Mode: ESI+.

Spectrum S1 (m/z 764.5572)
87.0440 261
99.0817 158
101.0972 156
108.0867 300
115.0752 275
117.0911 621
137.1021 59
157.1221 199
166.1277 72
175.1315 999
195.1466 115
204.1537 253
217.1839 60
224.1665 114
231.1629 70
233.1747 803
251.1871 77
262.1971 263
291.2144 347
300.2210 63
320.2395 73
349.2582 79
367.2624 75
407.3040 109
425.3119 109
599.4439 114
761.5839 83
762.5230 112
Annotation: Ion formula probably C44H79NO7P+. A better scan would help confirm this. RT 8.6 min.

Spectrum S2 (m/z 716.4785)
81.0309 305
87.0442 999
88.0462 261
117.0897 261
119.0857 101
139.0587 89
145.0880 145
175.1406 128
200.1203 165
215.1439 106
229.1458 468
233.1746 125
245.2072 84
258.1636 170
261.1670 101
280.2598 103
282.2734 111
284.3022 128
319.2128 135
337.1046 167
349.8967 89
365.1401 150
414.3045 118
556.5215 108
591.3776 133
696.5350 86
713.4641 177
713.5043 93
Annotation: Low-mass fragments fit 119.0857 C9H11+, 87.0442 C4H7O2+. Formula: undetermined. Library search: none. RT 8.6 min.

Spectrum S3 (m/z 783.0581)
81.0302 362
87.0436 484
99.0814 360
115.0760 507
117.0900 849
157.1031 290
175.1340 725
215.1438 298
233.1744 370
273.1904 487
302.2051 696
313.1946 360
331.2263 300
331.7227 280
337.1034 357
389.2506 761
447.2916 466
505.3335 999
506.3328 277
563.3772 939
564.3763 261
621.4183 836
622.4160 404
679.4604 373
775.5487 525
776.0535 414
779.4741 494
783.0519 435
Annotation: Low-mass fragments fit 115.0760 C6H11O2+, 87.0436 C4H7O2+. Formula: undetermined. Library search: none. RT 8.6 min.

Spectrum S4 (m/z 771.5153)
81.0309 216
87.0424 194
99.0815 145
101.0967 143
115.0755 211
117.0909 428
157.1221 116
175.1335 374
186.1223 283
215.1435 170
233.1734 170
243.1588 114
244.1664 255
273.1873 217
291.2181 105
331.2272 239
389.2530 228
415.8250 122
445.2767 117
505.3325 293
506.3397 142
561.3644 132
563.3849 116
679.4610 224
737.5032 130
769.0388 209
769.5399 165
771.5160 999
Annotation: Low-mass fragments fit 115.0755 C6H11O2+, 101.0967 C6H13O+. Formula: undetermined. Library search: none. RT 8.7 min.

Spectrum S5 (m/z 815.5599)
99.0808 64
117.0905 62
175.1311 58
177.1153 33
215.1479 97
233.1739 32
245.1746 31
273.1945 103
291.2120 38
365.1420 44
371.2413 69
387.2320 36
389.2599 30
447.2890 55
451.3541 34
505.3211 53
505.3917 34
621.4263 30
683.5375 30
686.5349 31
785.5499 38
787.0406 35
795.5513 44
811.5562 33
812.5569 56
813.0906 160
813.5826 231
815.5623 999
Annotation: Mass differences fit CH2O to 785.5499. Ion formula probably C42H82NNaO10P+. The selected precursor is its M+1 isotope peak. RT 8.7 min.

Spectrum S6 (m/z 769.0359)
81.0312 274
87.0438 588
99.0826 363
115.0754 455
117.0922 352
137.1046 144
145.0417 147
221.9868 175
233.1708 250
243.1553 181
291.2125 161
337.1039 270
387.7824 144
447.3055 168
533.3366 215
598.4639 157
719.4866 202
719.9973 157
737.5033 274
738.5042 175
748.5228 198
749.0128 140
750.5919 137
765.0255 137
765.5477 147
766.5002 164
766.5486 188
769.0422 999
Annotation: Low-mass fragments fit 115.0754 C6H11O2+, 87.0438 C4H7O2+. Formula: undetermined. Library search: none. RT 8.7 min.

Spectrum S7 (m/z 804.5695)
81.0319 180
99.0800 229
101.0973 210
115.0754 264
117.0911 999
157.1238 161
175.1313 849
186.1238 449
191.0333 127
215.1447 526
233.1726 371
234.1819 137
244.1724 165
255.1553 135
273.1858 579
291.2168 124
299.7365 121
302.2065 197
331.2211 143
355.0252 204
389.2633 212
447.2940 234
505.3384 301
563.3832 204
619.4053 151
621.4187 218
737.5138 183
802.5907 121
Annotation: Low-mass fragments fit 117.0911 C6H13O2+, 115.0754 C6H11O2+. Formula: undetermined. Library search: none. RT 8.7 min.

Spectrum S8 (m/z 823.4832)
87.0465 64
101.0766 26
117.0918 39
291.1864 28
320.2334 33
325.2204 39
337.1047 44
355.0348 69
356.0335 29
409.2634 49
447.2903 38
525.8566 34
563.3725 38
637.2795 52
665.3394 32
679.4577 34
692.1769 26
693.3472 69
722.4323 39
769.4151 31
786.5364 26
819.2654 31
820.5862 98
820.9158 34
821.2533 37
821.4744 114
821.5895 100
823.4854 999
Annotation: Ion formula probably C42H72NaO14+. A better scan would help confirm this. RT 8.7 min.

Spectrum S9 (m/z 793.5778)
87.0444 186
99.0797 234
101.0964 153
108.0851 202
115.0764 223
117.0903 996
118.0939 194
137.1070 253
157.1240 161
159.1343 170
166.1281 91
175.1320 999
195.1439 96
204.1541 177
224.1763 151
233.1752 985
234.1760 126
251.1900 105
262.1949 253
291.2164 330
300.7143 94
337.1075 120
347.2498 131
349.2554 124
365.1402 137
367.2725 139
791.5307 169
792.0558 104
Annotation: Low-mass fragments fit 137.1070 C8H13N2+, 101.0964 C6H13O+, 87.0444 C4H7O2+. Formula: undetermined. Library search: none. RT 8.7 min.

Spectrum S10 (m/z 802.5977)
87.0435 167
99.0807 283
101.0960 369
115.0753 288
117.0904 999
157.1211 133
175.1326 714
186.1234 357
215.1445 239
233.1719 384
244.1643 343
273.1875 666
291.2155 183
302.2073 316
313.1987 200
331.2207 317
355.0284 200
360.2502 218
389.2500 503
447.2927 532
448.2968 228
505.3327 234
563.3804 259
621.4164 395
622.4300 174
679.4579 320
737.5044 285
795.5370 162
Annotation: Low-mass fragments fit 101.0960 C6H13O+, 99.0807 C6H11O+, 87.0435 C4H7O2+. Formula: undetermined. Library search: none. RT 8.7 min.

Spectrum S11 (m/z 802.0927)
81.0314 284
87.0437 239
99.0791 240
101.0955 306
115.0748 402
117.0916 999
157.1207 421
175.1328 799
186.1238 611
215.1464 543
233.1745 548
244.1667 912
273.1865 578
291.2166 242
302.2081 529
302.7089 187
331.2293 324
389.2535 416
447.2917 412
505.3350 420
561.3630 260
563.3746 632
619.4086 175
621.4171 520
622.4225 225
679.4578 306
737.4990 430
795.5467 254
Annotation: Low-mass fragments fit 117.0916 C6H13O2+, 87.0437 C4H7O2+. Formula: undetermined. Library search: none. RT 8.8 min.

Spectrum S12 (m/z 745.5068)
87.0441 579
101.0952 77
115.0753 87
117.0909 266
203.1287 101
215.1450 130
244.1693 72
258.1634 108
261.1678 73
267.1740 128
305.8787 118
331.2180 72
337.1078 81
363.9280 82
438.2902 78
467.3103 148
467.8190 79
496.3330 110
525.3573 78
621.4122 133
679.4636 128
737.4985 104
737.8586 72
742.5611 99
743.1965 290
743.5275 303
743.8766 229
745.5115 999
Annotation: Low-mass fragments fit 115.0753 C6H11O2+, 87.0441 C4H7O2+. Formula: undetermined. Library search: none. RT 8.8 min.

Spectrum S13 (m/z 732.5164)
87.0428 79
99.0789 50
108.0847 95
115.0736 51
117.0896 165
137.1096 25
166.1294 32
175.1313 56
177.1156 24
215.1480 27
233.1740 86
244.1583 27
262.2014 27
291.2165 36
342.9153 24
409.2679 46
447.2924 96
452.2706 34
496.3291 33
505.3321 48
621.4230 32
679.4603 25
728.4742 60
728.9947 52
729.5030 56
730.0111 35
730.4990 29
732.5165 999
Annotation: Ion formula probably C44H71NNaO6+. This ion alone may not settle the call. RT 8.8 min.

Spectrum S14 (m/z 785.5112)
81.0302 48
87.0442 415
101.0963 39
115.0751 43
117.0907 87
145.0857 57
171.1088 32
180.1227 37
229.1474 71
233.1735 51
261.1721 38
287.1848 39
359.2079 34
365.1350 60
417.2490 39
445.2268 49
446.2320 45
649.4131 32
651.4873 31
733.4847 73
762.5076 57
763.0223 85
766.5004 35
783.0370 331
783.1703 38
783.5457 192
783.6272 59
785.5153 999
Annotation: Low-mass fragments fit 101.0963 C6H13O+, 87.0442 C4H7O2+. Formula: undetermined. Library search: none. RT 8.9 min.

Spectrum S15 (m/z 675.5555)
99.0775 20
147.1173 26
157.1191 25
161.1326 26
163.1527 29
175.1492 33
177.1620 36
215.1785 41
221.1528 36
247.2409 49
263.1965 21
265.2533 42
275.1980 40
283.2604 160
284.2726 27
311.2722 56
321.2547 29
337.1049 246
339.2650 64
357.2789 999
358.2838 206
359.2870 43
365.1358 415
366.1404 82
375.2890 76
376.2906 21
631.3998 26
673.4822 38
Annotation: Fragments: 375.2890 C24H39O3+, 357.2789 C24H37O2+. Ion formula probably C42H75O6+. RT 8.9 min.

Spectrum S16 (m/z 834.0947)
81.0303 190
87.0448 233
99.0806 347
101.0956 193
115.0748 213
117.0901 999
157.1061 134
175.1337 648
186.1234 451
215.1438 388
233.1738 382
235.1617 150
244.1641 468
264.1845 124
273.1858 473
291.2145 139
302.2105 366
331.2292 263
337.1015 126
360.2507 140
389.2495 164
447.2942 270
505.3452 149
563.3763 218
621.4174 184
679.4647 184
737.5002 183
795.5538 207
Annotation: Low-mass fragments fit 99.0806 C6H11O+, 87.0448 C4H7O2+. Formula: undetermined. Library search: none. RT 8.9 min.

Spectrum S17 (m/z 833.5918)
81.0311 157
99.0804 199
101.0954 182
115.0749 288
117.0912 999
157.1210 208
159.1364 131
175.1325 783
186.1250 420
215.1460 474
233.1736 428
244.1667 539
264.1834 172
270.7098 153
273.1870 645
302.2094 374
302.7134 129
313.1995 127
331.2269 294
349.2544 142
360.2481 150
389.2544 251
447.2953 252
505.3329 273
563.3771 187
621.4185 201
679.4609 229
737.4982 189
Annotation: Low-mass fragments fit 117.0912 C6H13O2+. Formula: undetermined. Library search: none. RT 8.9 min.

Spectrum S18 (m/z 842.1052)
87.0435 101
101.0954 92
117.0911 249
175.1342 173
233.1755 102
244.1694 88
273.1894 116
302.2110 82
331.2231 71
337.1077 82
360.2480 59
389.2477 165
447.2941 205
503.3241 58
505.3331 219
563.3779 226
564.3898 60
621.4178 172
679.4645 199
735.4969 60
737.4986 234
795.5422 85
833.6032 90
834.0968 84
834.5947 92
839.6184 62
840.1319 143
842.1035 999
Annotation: Low-mass fragments fit 117.0911 C6H13O2+, 87.0435 C4H7O2+. Formula: undetermined. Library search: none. RT 8.9 min.

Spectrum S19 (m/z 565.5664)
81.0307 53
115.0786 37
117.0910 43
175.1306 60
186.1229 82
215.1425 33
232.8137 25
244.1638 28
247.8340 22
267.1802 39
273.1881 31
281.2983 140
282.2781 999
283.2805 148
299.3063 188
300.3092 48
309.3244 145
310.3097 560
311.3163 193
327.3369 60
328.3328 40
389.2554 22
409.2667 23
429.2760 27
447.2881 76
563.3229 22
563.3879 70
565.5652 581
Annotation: Fragments: 310.3097 C20H40NO+, 299.3063 C18H39N2O+, 282.2781 C18H36NO+. [M+H]+ of C36H72N2O2; probably N-[2-(hexadecanoylamino)ethyl]octadecanamide, CCCCCCCCCCCCCCCCCC(=O)NCCNC(=O)CCCCCCCCCCCCCCC or a near isomer. Confidence 0.71. RT 8.9 min.
Possible structures for C36H72N2O2 [M+H]+ (probability): N-[2-(hexadecanoylamino)ethyl]octadecanamide, CCCCCCCCCCCCCCCCCC(=O)NCCNC(=O)CCCCCCCCCCCCCCC, p=0.71; something else, p=0.29

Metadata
Sample origin: Homo sapiens
MS platform: maXis
Study design: Stool samples from people who do or do not consume fermented foods were analysed by untargeted LC-MS/MS to find metabolites linked to fermented food consumption. Samples come from a 4-week longitudinal cohort.
Sample: material: feces
Data set: Danone fermentation study
Tags: fecal, fermentation, fermented foods
